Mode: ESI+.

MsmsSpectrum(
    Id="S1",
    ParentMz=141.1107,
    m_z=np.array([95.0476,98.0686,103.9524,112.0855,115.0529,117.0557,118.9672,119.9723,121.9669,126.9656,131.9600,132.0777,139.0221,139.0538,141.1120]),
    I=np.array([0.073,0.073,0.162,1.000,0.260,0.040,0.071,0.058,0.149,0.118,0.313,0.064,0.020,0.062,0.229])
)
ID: Ion C6H13N4+, likely [M+H]+ of C6H12N4; structure open. It comes off at 848 s.

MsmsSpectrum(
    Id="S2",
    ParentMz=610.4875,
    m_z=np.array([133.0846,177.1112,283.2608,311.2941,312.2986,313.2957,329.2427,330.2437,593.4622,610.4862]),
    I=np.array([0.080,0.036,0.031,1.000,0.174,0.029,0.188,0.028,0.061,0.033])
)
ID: Tentatively CCCCCCCCCCCCCCCCCC(=O)OCCOCCOCCOCCOCCOCCOCCO or a related isomer (C32H64O9, [M+NH4]+). Confidence 0.56. It comes off at 850 s.
Possible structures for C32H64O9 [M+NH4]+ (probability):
CCCCCCCCCCCCCCCCCC(=O)OCCOCCOCCOCCOCCOCCOCCO: 0.56
something else: 0.44
Peak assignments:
311.2941: C20H39O2+
329.2427: C22H33O2+
593.4622: C32H65O9+ (loss of NH3)
610.4862: C32H68NO9+ (precursor)

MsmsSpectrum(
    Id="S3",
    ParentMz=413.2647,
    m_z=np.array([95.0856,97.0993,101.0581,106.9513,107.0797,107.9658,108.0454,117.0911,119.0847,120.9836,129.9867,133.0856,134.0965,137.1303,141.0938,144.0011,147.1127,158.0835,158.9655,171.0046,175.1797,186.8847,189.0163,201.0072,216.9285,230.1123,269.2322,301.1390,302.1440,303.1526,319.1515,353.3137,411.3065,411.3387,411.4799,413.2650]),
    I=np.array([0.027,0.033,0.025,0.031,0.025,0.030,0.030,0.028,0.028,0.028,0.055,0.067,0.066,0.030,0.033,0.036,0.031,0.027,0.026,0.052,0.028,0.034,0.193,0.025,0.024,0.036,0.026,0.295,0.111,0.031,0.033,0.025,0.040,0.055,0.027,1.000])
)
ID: Tentatively Diisooctyl phthalate, CC(C)CCCCCOC(=O)c1ccccc1C(=O)OCCCCCC(C)C or a related isomer (C24H38O4, [M+Na]+). It comes off at 851 s.

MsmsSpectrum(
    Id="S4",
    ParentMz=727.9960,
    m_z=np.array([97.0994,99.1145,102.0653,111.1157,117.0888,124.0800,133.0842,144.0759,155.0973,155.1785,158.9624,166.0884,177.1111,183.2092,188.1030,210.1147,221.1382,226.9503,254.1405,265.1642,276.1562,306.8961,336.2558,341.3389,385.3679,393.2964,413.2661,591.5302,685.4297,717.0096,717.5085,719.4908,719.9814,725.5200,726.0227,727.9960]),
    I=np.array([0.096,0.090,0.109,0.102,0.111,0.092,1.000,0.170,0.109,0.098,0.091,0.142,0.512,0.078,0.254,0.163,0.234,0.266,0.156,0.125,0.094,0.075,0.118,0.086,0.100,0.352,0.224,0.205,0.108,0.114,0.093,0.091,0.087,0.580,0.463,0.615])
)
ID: Low-mass fragments fit 155.1785 C11H23+, 111.1157 C8H15+, 99.1145 C7H15+, 97.0994 C7H13+. It comes off at 855 s.

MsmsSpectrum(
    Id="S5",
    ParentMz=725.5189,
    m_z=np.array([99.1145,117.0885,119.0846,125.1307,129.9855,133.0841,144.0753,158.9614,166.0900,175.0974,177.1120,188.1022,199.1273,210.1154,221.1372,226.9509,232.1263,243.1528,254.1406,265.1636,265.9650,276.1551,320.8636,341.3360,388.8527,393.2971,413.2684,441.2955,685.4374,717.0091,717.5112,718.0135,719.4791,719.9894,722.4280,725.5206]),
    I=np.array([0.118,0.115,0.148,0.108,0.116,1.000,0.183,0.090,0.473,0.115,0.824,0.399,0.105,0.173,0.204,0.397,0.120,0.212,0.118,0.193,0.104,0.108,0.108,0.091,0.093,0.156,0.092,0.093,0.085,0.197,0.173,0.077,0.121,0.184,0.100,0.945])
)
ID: Low-mass fragments fit 125.1307 C9H17+, 99.1145 C7H15+. It comes off at 855 s.

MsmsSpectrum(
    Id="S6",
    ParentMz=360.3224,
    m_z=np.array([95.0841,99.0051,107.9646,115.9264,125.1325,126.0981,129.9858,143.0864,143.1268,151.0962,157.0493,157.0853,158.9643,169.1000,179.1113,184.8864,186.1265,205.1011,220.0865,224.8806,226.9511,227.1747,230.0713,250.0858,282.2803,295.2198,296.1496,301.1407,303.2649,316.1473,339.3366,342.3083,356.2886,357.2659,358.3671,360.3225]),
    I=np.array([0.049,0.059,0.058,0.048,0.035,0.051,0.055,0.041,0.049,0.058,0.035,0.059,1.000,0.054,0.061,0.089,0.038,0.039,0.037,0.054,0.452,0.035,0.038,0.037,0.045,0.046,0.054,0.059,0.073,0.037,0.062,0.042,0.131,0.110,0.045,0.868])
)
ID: The ion is C22H43NNaO+. This ion alone may not settle the call. Much of the strong signal is not assigned to this ion. It comes off at 859 s.

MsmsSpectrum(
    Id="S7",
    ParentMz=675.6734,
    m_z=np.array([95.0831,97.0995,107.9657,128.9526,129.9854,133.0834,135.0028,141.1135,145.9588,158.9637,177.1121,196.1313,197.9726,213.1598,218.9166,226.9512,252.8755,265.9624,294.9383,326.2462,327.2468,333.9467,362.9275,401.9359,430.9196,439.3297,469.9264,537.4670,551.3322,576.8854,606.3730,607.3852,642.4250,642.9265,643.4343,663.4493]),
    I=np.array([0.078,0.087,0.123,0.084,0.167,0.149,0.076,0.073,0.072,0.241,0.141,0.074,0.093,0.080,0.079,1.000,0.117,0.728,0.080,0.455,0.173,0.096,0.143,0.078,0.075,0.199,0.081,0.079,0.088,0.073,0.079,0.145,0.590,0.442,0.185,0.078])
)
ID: Tentative composition C44H87N2O2+. This scan alone may not settle the call. Much of the strong signal is not assigned to this ion. It comes off at 861 s.

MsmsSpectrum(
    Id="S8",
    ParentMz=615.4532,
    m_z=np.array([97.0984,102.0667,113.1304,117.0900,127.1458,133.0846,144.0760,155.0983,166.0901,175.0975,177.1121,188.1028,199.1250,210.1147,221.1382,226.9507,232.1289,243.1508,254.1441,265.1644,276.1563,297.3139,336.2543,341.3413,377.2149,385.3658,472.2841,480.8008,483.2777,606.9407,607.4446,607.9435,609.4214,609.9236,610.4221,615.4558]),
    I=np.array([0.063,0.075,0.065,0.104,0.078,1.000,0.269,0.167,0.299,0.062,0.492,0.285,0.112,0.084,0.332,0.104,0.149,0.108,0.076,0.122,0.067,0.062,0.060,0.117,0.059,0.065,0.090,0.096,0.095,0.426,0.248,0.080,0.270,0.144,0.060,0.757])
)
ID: Low-mass fragments fit 127.1458 C9H19+, 113.1304 C8H17+. It comes off at 863 s.

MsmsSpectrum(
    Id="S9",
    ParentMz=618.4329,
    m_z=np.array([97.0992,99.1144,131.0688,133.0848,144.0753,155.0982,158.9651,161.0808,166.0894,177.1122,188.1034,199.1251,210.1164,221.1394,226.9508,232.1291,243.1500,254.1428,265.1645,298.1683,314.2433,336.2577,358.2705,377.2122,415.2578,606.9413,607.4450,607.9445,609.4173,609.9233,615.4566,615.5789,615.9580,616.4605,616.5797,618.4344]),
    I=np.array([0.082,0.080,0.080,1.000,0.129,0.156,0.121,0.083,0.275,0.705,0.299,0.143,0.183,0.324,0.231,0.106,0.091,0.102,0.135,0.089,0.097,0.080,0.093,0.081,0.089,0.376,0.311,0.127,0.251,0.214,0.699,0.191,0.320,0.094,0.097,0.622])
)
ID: Low-mass fragments fit 99.1144 C7H15+, 97.0992 C7H13+. It comes off at 864 s.

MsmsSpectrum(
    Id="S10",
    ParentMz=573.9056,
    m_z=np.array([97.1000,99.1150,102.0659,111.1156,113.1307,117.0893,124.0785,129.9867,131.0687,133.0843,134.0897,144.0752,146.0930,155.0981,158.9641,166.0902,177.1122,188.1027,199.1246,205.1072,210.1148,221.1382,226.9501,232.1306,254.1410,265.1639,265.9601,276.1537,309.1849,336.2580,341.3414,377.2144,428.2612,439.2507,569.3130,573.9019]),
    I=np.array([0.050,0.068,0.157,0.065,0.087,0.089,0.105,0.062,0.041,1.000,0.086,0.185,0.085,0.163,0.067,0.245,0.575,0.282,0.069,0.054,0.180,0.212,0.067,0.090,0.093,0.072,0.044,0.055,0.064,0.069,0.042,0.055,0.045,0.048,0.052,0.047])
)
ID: Low-mass fragments fit 113.1307 C8H17+, 111.1156 C8H15+, 99.1150 C7H15+, 97.1000 C7H13+. It comes off at 866 s.

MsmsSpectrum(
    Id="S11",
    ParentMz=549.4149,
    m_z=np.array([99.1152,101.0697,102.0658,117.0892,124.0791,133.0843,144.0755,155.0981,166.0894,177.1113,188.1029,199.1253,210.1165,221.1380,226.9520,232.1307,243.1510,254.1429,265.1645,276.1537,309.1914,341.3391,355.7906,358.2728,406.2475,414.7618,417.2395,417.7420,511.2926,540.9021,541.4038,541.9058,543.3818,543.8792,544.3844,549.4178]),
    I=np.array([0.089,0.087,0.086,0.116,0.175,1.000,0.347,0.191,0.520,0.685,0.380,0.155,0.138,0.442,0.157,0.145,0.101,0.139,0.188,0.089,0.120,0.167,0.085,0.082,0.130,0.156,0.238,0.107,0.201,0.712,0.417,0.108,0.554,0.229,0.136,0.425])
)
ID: Low-mass fragments fit 101.0697 C4H9N2O+, 99.1152 C7H15+. It comes off at 867 s.

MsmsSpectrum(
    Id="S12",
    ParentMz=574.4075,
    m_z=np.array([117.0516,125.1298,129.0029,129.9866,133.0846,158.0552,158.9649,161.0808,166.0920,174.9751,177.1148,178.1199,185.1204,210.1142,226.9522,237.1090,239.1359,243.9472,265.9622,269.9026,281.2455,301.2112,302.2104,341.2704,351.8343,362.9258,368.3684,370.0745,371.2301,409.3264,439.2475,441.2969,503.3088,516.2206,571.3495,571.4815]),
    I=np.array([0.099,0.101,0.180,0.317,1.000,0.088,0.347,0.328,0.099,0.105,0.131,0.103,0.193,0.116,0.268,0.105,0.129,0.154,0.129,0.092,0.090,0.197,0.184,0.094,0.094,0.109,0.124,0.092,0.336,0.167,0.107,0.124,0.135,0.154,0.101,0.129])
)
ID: Low-mass fragments fit 125.1298 C9H17+, 117.0516 C5H9O3+. It comes off at 870 s.

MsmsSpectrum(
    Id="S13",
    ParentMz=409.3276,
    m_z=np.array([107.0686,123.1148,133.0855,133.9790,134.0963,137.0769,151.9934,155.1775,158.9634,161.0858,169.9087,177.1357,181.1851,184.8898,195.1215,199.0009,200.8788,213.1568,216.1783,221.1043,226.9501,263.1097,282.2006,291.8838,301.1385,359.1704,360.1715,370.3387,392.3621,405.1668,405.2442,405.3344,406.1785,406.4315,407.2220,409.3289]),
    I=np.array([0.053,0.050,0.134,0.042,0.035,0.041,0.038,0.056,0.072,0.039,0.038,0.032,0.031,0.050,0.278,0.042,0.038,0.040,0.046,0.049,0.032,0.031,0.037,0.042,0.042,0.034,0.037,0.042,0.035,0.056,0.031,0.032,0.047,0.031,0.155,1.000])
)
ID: Tentative composition C23H46NaO4+. This ion alone may not settle the call. It comes off at 871 s.

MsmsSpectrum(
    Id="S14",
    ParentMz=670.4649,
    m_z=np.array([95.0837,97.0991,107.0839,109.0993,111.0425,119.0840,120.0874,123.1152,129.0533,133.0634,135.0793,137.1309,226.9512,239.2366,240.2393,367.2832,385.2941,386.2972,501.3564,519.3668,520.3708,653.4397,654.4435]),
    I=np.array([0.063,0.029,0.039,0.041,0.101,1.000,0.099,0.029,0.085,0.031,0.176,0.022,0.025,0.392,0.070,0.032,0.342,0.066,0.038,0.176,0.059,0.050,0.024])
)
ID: Tentative composition C40H64NO7+. Confidence 0.70. It comes off at 899 s.
Peak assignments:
95.0837: C7H11+
109.0993: C8H13+
111.0425: C6H7O2+
119.0840: C9H11+
129.0533: C6H9O3+
135.0793: C9H11O+
239.2366: C16H31O+
519.3668: C31H51O6+ (loss of C9H13NO)
653.4397: C40H61O7+ (loss of NH3)

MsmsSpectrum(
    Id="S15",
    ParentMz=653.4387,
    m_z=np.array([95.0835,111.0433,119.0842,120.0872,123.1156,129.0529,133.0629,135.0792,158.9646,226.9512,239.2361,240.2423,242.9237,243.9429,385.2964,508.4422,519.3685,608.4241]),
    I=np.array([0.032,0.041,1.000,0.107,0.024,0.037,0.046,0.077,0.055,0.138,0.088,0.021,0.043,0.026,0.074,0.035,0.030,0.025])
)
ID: Tentative composition C40H61O7+. This ion alone may not settle the call. Confidence 0.76. It comes off at 900 s.
Peak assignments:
111.0433: C6H7O2+
119.0842: C9H11+
133.0629: C9H9O+
135.0792: C9H11O+
239.2361: C16H31O+

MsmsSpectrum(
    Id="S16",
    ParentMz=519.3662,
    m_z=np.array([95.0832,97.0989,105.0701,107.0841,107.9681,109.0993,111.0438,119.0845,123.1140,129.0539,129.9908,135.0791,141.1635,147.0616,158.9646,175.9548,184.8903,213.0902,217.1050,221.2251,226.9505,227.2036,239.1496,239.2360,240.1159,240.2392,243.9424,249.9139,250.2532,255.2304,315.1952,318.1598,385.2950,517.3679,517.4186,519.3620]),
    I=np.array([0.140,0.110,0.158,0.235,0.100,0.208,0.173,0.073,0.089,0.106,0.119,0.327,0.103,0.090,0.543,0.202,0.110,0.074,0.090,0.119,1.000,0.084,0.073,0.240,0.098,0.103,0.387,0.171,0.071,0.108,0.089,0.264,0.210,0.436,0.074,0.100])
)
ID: Low-mass fragments fit 141.1635 C10H21+, 97.0989 C7H13+. It comes off at 902 s.

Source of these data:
Organism or sample type: Xenorhabdus
Acquired on: impact
Study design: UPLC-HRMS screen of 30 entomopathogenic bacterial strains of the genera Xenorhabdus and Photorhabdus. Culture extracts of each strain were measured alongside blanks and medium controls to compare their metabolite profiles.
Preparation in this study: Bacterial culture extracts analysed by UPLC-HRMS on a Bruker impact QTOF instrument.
Data set: Xenorhabdus Photorhabdus GoetheUni
Accession: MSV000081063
